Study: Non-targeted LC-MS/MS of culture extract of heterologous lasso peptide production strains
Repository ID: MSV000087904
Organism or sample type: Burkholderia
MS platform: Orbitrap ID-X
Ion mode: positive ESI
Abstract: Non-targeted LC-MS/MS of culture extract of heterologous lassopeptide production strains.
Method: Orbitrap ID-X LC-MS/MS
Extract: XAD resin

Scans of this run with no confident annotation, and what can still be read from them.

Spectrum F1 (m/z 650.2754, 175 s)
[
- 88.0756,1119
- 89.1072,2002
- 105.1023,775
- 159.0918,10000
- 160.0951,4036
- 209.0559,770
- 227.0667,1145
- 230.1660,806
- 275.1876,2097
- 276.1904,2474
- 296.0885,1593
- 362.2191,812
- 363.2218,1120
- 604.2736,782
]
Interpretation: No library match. No formula scored well. Low-mass fragments fit 159.0918 C10H11N2+, 105.1023 C4H13N2O+, 89.1072 C4H13N2+, 88.0756 C4H10NO+. Commonly read as 159.0918 (tryptophan immonium), though other structures fit.

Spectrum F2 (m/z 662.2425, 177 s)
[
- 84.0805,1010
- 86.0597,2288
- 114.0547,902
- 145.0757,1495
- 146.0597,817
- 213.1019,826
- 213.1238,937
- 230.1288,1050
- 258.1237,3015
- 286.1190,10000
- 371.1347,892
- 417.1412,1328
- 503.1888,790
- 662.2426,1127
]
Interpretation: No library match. Candidate ion formulas, none certain: C27H40N3O16+ (97% of fragment height). Low-mass fragments fit 145.0757 C9H9N2+, 114.0547 C5H8NO2+, 86.0597 C4H8NO+, 84.0805 C5H10N+.

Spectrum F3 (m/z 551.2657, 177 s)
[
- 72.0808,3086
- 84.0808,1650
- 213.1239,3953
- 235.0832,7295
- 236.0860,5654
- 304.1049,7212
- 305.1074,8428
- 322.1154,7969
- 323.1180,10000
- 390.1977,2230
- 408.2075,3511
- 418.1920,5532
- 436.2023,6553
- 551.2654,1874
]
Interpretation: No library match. No formula scored well. Low-mass fragments fit 84.0808 C5H10N+, 72.0808 C4H10N+. Commonly read as 84.0808 (lysine or pipecolate immonium), though other structures fit.
